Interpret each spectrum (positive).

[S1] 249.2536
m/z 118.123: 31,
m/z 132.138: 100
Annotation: Small ions: 132.138 C7H18NO+, 118.123 C6H16NO+. Eluted at 29.1 min.

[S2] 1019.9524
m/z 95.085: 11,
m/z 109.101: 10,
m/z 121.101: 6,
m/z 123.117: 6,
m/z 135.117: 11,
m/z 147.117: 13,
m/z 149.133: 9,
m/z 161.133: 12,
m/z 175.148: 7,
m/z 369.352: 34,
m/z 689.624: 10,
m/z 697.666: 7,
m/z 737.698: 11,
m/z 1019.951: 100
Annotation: C72H123O2+; most likely C72H122O2 as [M+H]+. No structure assigned. This scan alone may not settle the call. Estimated probability 0.71. Eluted at 29.3 min.
Annotated peaks: m/z 95.085 C7H11+; m/z 109.101 C8H13+; m/z 121.101 C9H13+; m/z 123.117 C9H15+; m/z 135.117 C10H15+; m/z 147.117 C11H15+; m/z 149.133 C11H17+; m/z 161.133 C12H17+; m/z 175.148 C13H19+; m/z 369.352 C27H45+; m/z 689.624 C48H81O2+; m/z 697.666 C51H85+; m/z 737.698 C54H89+; m/z 1019.951 C72H123O2+ precursor
Possible structures for C72H122O2 [M+H]+ (probability): CC(C)CCCC(C)C1CCC2C3CC=C4CC(CCCCCCCCC=CCCCCCCCC(=O)OC5CCC6(C)C(=CCC7C6CCC6(C)C(C(C)CCCC(C)C)CCC76)C5)CCC4(C)C3CCC12C 0.25; not listed 0.75

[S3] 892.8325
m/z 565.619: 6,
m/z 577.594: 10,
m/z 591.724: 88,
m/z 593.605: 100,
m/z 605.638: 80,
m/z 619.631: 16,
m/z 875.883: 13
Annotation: Best ion formula, uncertain: C56H110NO6+. This scan alone may not settle the call. Eluted at 29.0 min.

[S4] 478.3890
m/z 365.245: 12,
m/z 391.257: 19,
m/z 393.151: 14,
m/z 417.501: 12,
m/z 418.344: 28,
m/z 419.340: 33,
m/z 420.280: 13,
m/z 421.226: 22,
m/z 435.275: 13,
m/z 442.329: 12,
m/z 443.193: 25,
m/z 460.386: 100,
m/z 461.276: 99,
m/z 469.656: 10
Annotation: Best ion formula, uncertain: C29H52NO4+. Eluted at 29.1 min.

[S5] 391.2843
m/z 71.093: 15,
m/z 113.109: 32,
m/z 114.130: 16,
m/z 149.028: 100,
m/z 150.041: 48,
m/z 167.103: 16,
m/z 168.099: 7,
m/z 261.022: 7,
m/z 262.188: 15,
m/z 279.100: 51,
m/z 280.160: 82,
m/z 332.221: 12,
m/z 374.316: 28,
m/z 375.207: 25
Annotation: Best ion formula, uncertain: C24H39O4+. Some main peaks are unassigned, so the spectrum may be mixed. Eluted at 29.1 min.

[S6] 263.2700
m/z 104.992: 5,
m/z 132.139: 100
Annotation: Best ion formula, uncertain: C14H35N2O2+. Estimated probability 0.74. Eluted at 29.0 min.
Annotated peaks: m/z 132.139 C7H18NO+

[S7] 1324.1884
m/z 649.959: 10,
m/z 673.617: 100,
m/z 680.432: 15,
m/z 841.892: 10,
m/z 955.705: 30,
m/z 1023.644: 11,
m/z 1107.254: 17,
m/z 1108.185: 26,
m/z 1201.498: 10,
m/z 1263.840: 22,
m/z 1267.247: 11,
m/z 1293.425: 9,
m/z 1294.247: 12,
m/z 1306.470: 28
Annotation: Best ion formula, uncertain: C90H156NaO4+. Another ion of the same compound would help confirm this. Eluted at 29.3 min.

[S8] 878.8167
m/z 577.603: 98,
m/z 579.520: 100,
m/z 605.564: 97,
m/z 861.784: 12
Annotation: Composition C55H108NO6+; not identified further. This scan alone may not settle the call. Eluted at 28.9 min.

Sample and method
Mass spectrometer: LTQ Velos ETD
Run type: pooled QC
Method: LC-MS/MS lipidomics, positive mode
Project: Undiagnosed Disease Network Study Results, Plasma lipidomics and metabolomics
